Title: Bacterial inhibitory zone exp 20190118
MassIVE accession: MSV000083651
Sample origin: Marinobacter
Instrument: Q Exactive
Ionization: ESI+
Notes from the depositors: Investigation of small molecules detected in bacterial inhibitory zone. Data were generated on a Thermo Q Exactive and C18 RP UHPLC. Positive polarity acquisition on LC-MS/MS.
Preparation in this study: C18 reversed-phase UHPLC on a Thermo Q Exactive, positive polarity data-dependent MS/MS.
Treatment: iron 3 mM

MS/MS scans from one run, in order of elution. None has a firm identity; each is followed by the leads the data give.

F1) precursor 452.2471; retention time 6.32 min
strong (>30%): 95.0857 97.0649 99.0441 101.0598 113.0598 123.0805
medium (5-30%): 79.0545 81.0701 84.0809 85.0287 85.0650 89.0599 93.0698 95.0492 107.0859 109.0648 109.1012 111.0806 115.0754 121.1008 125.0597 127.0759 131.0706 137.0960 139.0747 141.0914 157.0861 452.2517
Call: C20H38NO10+; most likely C20H34O10 as [M+NH4]+. No structure assigned. Estimated probability 0.75.
Annotated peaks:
  79.0545 = C6H7+
  81.0701 = C6H9+
  85.0287 = C4H5O2+
  85.0650 = C5H9O+
  89.0599 = C4H9O2+
  93.0698 = C7H9+
  95.0492 = C6H7O+
  95.0857 = C7H11+
  97.0649 = C6H9O+
  99.0441 = C5H7O2+
  101.0598 = C5H9O2+
  107.0859 = C8H11+
  109.0648 = C7H9O+
  109.1012 = C8H13+
  111.0806 = C7H11O+
  113.0598 = C6H9O2+
  115.0754 = C6H11O2+
  121.1008 = C9H13+
  125.0597 = C7H9O2+
  127.0759 = C7H11O2+
  131.0706 = C6H11O3+
  137.0960 = C9H13O+
  139.0747 = C8H11O2+
  141.0914 = C8H13O2+
  157.0861 = C8H13O3+
  452.2517 = C20H38NO10+ (precursor)

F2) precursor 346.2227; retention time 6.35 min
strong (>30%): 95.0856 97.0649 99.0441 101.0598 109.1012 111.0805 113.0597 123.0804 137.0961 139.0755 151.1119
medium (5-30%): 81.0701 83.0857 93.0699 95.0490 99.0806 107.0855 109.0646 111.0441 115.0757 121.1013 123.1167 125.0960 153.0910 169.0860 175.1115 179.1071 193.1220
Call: C17H32NO6+; most likely C17H28O6 as [M+NH4]+. No structure assigned. Estimated probability 0.87.
Annotated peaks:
  81.0701 = C6H9+
  83.0857 = C6H11+
  93.0699 = C7H9+
  95.0490 = C6H7O+
  95.0856 = C7H11+
  97.0649 = C6H9O+
  99.0441 = C5H7O2+
  99.0806 = C6H11O+
  101.0598 = C5H9O2+
  107.0855 = C8H11+
  109.0646 = C7H9O+
  109.1012 = C8H13+
  111.0441 = C6H7O2+
  111.0805 = C7H11O+
  113.0597 = C6H9O2+
  115.0757 = C6H11O2+
  121.1013 = C9H13+
  123.1167 = C9H15+
  125.0960 = C8H13O+
  137.0961 = C9H13O+
  139.0755 = C8H11O2+
  151.1119 = C10H15O+
  153.0910 = C9H13O2+
  169.0860 = C9H13O3+
  175.1115 = C12H15O+
  179.1071 = C11H15O2+

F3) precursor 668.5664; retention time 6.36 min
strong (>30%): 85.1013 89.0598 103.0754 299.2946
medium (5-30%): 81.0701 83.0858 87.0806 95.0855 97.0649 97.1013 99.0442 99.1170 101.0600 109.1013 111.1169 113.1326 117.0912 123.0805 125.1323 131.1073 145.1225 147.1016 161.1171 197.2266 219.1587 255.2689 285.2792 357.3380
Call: C36H78NO9+; most likely C36H74O9 as [M+NH4]+. No structure assigned. Estimated probability 0.75.
Annotated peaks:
  81.0701 = C6H9+
  83.0858 = C6H11+
  85.1013 = C6H13+
  87.0806 = C5H11O+
  95.0855 = C7H11+
  97.0649 = C6H9O+
  97.1013 = C7H13+
  99.0442 = C5H7O2+
  99.1170 = C7H15+
  101.0600 = C5H9O2+
  103.0754 = C5H11O2+
  109.1013 = C8H13+
  111.1169 = C8H15+
  113.1326 = C8H17+
  117.0912 = C6H13O2+
  125.1323 = C9H17+
  131.1073 = C7H15O2+
  145.1225 = C8H17O2+
  147.1016 = C7H15O3+
  161.1171 = C8H17O3+
  197.2266 = C14H29+
  219.1587 = C11H23O4+
  255.2689 = C17H35O+
  285.2792 = C18H37O2+
  299.2946 = C19H39O2+
Ranked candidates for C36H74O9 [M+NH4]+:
  CCCCCCCCCCCCCCOCC(C)OCC(C)OCC(C)OCC(C)OCC(C)OCC(C)OCCOCCO (27%)
  CCCCCCCCCCCCCCCOCC(C)OCC(C)OCC(C)OCC(C)OCC(C)OCCOCCOCCO (5%)
  other (68%)

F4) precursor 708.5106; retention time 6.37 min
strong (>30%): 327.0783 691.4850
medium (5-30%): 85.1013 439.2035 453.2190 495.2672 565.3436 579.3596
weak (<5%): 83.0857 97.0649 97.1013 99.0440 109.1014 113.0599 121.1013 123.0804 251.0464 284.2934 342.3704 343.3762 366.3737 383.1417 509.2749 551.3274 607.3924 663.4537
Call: Best ion formula, uncertain: C44H71NO4P+. Estimated probability 0.55.
Annotated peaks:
  85.1013 = C6H13+
  327.0783 = C18H16O4P+
  439.2035 = C26H32O4P+
  453.2190 = C27H34O4P+
  495.2672 = C30H40O4P+
  565.3436 = C35H50O4P+
  579.3596 = C36H52O4P+
  691.4850 = C44H68O4P+

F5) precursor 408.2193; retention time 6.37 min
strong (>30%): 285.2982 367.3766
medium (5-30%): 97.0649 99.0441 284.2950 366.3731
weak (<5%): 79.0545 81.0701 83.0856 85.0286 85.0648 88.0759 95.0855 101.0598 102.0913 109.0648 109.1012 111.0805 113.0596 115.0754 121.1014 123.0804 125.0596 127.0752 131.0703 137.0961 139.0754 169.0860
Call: Small ions: 99.0441 C5H7O2+, 97.0649 C6H9O+.

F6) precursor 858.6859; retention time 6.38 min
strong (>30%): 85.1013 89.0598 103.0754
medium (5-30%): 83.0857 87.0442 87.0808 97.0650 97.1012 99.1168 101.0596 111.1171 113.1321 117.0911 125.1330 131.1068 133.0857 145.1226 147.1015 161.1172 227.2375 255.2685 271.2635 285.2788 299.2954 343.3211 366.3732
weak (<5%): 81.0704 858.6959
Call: C45H96NO13+; most likely C45H92O13 as [M+NH4]+. No structure assigned. Estimated probability 0.87.
Annotated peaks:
  81.0704 = C6H9+
  83.0857 = C6H11+
  85.1013 = C6H13+
  87.0442 = C4H7O2+
  87.0808 = C5H11O+
  97.0650 = C6H9O+
  97.1012 = C7H13+
  99.1168 = C7H15+
  101.0596 = C5H9O2+
  103.0754 = C5H11O2+
  111.1171 = C8H15+
  113.1321 = C8H17+
  117.0911 = C6H13O2+
  125.1330 = C9H17+
  131.1068 = C7H15O2+
  145.1226 = C8H17O2+
  147.1015 = C7H15O3+
  161.1172 = C8H17O3+
  227.2375 = C15H31O+
  255.2685 = C17H35O+
  271.2635 = C17H35O2+
  285.2788 = C18H37O2+
  299.2954 = C19H39O2+
  343.3211 = C21H43O3+
  366.3732 = C24H48NO+
  858.6959 = C45H96NO13+ (precursor)

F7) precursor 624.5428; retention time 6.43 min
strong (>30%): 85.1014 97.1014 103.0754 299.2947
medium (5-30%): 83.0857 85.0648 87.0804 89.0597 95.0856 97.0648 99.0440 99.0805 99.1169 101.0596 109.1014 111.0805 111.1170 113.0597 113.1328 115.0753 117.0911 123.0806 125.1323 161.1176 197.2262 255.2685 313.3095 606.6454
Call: Tentatively CCCCCCCCCCCCCCCOCC(C)OCC(C)OCC(C)OCC(C)OCC(C)OCCOCCO or a related isomer (C34H70O8, [M+NH4]+). Likely class: Organooxygen compounds. Estimated probability 0.51.
Annotated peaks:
  83.0857 = C6H11+
  85.0648 = C5H9O+
  85.1014 = C6H13+
  87.0804 = C5H11O+
  95.0856 = C7H11+
  97.0648 = C6H9O+
  97.1014 = C7H13+
  99.0440 = C5H7O2+
  99.0805 = C6H11O+
  99.1169 = C7H15+
  101.0596 = C5H9O2+
  103.0754 = C5H11O2+
  109.1014 = C8H13+
  111.0805 = C7H11O+
  111.1170 = C8H15+
  113.0597 = C6H9O2+
  113.1328 = C8H17+
  115.0753 = C6H11O2+
  117.0911 = C6H13O2+
  125.1323 = C9H17+
  161.1176 = C8H17O3+
  197.2262 = C14H29+
  255.2685 = C17H35O+
  299.2947 = C19H39O2+
  313.3095 = C20H41O2+

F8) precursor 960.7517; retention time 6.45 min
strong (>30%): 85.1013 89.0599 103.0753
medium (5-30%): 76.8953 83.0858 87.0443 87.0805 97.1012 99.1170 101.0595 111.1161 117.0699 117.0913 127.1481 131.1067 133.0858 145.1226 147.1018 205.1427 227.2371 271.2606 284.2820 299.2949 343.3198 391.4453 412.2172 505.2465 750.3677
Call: Small ions: 147.1018 C7H15O3+, 145.1226 C8H17O2+, 133.0858 C6H13O3+, 131.1067 C7H15O2+, 127.1481 C9H19+, 117.0913 C6H13O2+, 117.0699 C9H9+, 103.0753 C5H11O2+, 101.0595 C5H9O2+, 99.1170 C7H15+, 97.1012 C7H13+, 89.0599 C4H9O2+, 87.0805 C5H11O+, 87.0443 C4H7O2+, 85.1013 C6H13+, 83.0858 C6H11+.

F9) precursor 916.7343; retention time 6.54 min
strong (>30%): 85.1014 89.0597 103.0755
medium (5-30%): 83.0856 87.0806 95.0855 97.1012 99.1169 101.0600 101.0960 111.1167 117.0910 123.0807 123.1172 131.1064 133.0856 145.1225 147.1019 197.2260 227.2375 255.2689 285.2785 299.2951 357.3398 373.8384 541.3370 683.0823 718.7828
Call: Small ions: 147.1019 C7H15O3+, 145.1225 C8H17O2+, 133.0856 C6H13O3+, 131.1064 C7H15O2+, 123.1172 C9H15+, 117.0910 C6H13O2+, 111.1167 C8H15+, 103.0755 C5H11O2+, 101.0960 C6H13O+, 101.0600 C5H9O2+, 99.1169 C7H15+, 97.1012 C7H13+, 95.0855 C7H11+, 89.0597 C4H9O2+, 87.0806 C5H11O+, 85.1014 C6H13+, 83.0856 C6H11+.

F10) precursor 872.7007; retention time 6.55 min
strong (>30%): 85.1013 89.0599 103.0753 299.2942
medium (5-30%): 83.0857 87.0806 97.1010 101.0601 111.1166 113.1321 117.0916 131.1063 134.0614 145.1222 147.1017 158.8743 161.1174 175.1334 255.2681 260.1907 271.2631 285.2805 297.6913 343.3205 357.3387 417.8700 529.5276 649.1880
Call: C46H98NO13+; most likely C46H94O13 as [M+NH4]+. No structure assigned. Estimated probability 0.74.
Annotated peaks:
  83.0857 = C6H11+
  85.1013 = C6H13+
  87.0806 = C5H11O+
  97.1010 = C7H13+
  101.0601 = C5H9O2+
  103.0753 = C5H11O2+
  111.1166 = C8H15+
  113.1321 = C8H17+
  117.0916 = C6H13O2+
  131.1063 = C7H15O2+
  145.1222 = C8H17O2+
  147.1017 = C7H15O3+
  161.1174 = C8H17O3+
  175.1334 = C9H19O3+
  255.2681 = C17H35O+
  271.2631 = C17H35O2+
  299.2942 = C19H39O2+
  343.3205 = C21H43O3+

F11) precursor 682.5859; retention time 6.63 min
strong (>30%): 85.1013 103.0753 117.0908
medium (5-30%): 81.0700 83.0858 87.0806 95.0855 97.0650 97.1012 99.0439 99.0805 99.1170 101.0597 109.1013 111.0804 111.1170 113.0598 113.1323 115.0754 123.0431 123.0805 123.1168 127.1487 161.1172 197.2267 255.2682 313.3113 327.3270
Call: Small ions: 161.1172 C8H17O3+, 127.1487 C9H19+, 123.1168 C9H15+, 117.0908 C6H13O2+, 115.0754 C6H11O2+, 113.1323 C8H17+, 113.0598 C6H9O2+, 111.1170 C8H15+, 111.0804 C7H11O+, 109.1013 C8H13+, 103.0753 C5H11O2+, 101.0597 C5H9O2+, 99.1170 C7H15+, 99.0805 C6H11O+, 99.0439 C5H7O2+, 97.1012 C7H13+, 97.0650 C6H9O+, 95.0855 C7H11+, 87.0806 C5H11O+, 85.1013 C6H13+, 83.0858 C6H11+, 81.0700 C6H9+.

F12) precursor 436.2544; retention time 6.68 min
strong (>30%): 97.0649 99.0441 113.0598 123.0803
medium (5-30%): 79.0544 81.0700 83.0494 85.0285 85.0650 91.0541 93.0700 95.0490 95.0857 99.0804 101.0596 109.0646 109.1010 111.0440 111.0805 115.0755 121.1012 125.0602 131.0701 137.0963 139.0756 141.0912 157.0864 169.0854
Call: C20H38NO9+; most likely C20H34O9 as [M+NH4]+. No structure assigned. Estimated probability 0.87.
Annotated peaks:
  79.0544 = C6H7+
  81.0700 = C6H9+
  83.0494 = C5H7O+
  85.0285 = C4H5O2+
  85.0650 = C5H9O+
  91.0541 = C7H7+
  93.0700 = C7H9+
  95.0490 = C6H7O+
  95.0857 = C7H11+
  97.0649 = C6H9O+
  99.0441 = C5H7O2+
  99.0804 = C6H11O+
  101.0596 = C5H9O2+
  109.0646 = C7H9O+
  109.1010 = C8H13+
  111.0440 = C6H7O2+
  111.0805 = C7H11O+
  113.0598 = C6H9O2+
  115.0755 = C6H11O2+
  121.1012 = C9H13+
  125.0602 = C7H9O2+
  131.0701 = C6H11O3+
  137.0963 = C9H13O+
  139.0756 = C8H11O2+
  141.0912 = C8H13O2+
  157.0864 = C8H13O3+
  169.0854 = C9H13O3+

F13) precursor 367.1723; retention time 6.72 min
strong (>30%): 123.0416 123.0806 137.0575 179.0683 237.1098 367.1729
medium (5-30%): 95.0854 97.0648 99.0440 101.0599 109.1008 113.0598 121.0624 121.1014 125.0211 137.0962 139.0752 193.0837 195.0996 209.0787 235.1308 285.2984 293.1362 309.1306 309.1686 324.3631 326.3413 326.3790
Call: Best ion formula, uncertain: C17H28NaO7+. Estimated probability 0.76.
Annotated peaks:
  95.0854 = C7H11+
  97.0648 = C6H9O+
  99.0440 = C5H7O2+
  101.0599 = C5H9O2+
  109.1008 = C8H13+
  113.0598 = C6H9O2+
  121.0624 = C6H10NaO+
  121.1014 = C9H13+
  123.0416 = C5H8NaO2+
  125.0211 = C4H6NaO3+
  137.0575 = C6H10NaO2+
  137.0962 = C9H13O+
  139.0752 = C8H11O2+
  179.0683 = C8H12NaO3+
  193.0837 = C9H14NaO3+
  195.0996 = C9H16NaO3+
  209.0787 = C9H14NaO4+
  235.1308 = C12H20NaO3+
  237.1098 = C11H18NaO4+
  293.1362 = C14H22NaO5+
  309.1306 = C14H22NaO6+
  367.1729 = C17H28NaO7+ (precursor)

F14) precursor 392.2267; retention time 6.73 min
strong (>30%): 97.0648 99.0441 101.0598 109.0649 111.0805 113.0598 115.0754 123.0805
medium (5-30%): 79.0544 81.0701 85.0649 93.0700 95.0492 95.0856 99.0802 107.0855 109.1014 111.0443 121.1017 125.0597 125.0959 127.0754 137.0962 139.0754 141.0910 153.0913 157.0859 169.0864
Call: Best ion formula, uncertain: C18H34NO8+. Estimated probability 0.64.
Annotated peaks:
  79.0544 = C6H7+
  81.0701 = C6H9+
  85.0649 = C5H9O+
  93.0700 = C7H9+
  95.0492 = C6H7O+
  95.0856 = C7H11+
  97.0648 = C6H9O+
  99.0441 = C5H7O2+
  99.0802 = C6H11O+
  101.0598 = C5H9O2+
  107.0855 = C8H11+
  109.0649 = C7H9O+
  109.1014 = C8H13+
  111.0443 = C6H7O2+
  111.0805 = C7H11O+
  113.0598 = C6H9O2+
  115.0754 = C6H11O2+
  121.1017 = C9H13+
  125.0597 = C7H9O2+
  125.0959 = C8H13O+
  127.0754 = C7H11O2+
  137.0962 = C9H13O+
  139.0754 = C8H11O2+
  141.0910 = C8H13O2+
  153.0913 = C9H13O2+
  157.0859 = C8H13O3+
  169.0864 = C9H13O3+

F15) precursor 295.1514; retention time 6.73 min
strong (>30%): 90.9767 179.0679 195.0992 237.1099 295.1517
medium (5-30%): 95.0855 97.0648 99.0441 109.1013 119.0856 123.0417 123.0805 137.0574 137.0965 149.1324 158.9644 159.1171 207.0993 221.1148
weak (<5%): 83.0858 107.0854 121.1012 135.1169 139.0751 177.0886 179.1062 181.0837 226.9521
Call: Best ion formula, uncertain: C14H24NaO5+. Estimated probability 0.58.
Annotated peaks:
  95.0855 = C7H11+
  97.0648 = C6H9O+
  99.0441 = C5H7O2+
  107.0854 = C8H11+
  109.1013 = C8H13+
  119.0856 = C9H11+
  121.1012 = C9H13+
  123.0417 = C5H8NaO2+
  137.0574 = C6H10NaO2+
  137.0965 = C9H13O+
  149.1324 = C11H17+
  159.1171 = C12H15+
  179.0679 = C8H12NaO3+
  179.1062 = C11H15O2+
  181.0837 = C8H14NaO3+
  195.0992 = C9H16NaO3+
  207.0993 = C10H16NaO3+
  221.1148 = C11H18NaO3+
  237.1099 = C11H18NaO4+
  295.1517 = C14H24NaO5+ (precursor)

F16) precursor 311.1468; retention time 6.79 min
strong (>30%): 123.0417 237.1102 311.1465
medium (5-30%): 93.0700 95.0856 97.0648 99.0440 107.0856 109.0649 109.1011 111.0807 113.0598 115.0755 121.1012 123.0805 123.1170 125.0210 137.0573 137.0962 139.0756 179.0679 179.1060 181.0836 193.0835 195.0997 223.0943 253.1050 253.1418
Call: Best ion formula, uncertain: C14H24NaO6+. Estimated probability 0.77.
Annotated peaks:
  93.0700 = C7H9+
  95.0856 = C7H11+
  97.0648 = C6H9O+
  99.0440 = C5H7O2+
  107.0856 = C8H11+
  109.0649 = C7H9O+
  109.1011 = C8H13+
  111.0807 = C7H11O+
  113.0598 = C6H9O2+
  115.0755 = C6H11O2+
  121.1012 = C9H13+
  123.0417 = C5H8NaO2+
  123.1170 = C9H15+
  125.0210 = C4H6NaO3+
  137.0573 = C6H10NaO2+
  137.0962 = C9H13O+
  139.0756 = C8H11O2+
  179.0679 = C8H12NaO3+
  179.1060 = C11H15O2+
  181.0836 = C8H14NaO3+
  193.0835 = C9H14NaO3+
  195.0997 = C9H16NaO3+
  223.0943 = C10H16NaO4+
  237.1102 = C11H18NaO4+
  253.1050 = C11H18NaO5+
  253.1418 = C12H22NaO4+
  311.1465 = C14H24NaO6+ (precursor)

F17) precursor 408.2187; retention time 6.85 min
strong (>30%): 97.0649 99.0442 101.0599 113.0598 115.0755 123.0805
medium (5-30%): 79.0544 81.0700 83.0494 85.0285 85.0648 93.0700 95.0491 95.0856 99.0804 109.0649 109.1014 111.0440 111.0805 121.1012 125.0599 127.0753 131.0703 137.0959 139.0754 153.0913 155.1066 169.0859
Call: Small ions: 155.1066 C9H15O2+, 153.0913 C9H13O2+, 139.0754 C8H11O2+, 137.0959 C9H13O+, 131.0703 C6H11O3+, 127.0753 C7H11O2+, 125.0599 C7H9O2+, 121.1012 C9H13+, 115.0755 C6H11O2+, 113.0598 C6H9O2+, 111.0805 C7H11O+, 111.0440 C6H7O2+, 109.1014 C8H13+, 109.0649 C7H9O+, 101.0599 C5H9O2+, 99.0804 C6H11O+, 99.0442 C5H7O2+, 97.0649 C6H9O+, 95.0856 C7H11+, 95.0491 C6H7O+, 93.0700 C7H9+, 85.0648 C5H9O+, 85.0285 C4H5O2+, 83.0494 C5H7O+, 81.0700 C6H9+, 79.0544 C6H7+.

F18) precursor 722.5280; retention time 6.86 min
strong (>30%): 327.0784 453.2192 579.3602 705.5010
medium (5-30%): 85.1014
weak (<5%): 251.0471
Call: Best ion formula, uncertain: C45H73NO4P+. Estimated probability 0.51.
Annotated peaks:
  85.1014 = C6H13+
  327.0784 = C18H16O4P+
  453.2192 = C27H34O4P+
  579.3602 = C36H52O4P+
  705.5010 = C45H70O4P+
Ranked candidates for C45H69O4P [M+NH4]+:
  tris(4-nonylphenyl) phosphate, CCCCCCCCCc1ccc(OP(=O)(Oc2ccc(CCCCCCCCC)cc2)Oc2ccc(CCCCCCCCC)cc2)cc1 (20%)
  tris(2-nonylphenyl) phosphate, CCCCCCCCCc1ccccc1OP(=O)(Oc1ccccc1CCCCCCCCC)Oc1ccccc1CCCCCCCCC (5%)
  (3-nonylphenyl) bis(4-nonylphenyl) phosphate, CCCCCCCCCc1ccc(OP(=O)(Oc2ccc(CCCCCCCCC)cc2)Oc2cccc(CCCCCCCCC)c2)cc1 (3%)
  CC(C)CCCCCCc1ccc(OP(=O)(Oc2ccc(CCCCCCC(C)C)cc2)Oc2ccc(CCCCCCC(C)C)cc2)cc1 (in silico) (3%)
  other (69%)

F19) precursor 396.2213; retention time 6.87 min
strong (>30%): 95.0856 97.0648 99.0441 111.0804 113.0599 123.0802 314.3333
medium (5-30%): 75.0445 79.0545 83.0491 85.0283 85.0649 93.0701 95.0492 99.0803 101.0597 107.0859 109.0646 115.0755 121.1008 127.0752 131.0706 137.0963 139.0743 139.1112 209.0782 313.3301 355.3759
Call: Best ion formula, uncertain: C21H34NO4S+. This spectrum alone may not be enough to confirm it. Estimated probability 0.59.
Annotated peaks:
  75.0445 = C3H7O2+
  79.0545 = C6H7+
  83.0491 = C5H7O+
  85.0283 = C4H5O2+
  85.0649 = C5H9O+
  93.0701 = C7H9+
  95.0492 = C6H7O+
  95.0856 = C7H11+
  97.0648 = C6H9O+
  99.0441 = C5H7O2+
  99.0803 = C6H11O+
  101.0597 = C5H9O2+
  107.0859 = C8H11+
  109.0646 = C7H9O+
  111.0804 = C7H11O+
  113.0599 = C6H9O2+
  115.0755 = C6H11O2+
  121.1008 = C9H13+
  127.0752 = C7H11O2+
  131.0706 = C6H11O3+
  137.0963 = C9H13O+
  139.1112 = C9H15O+
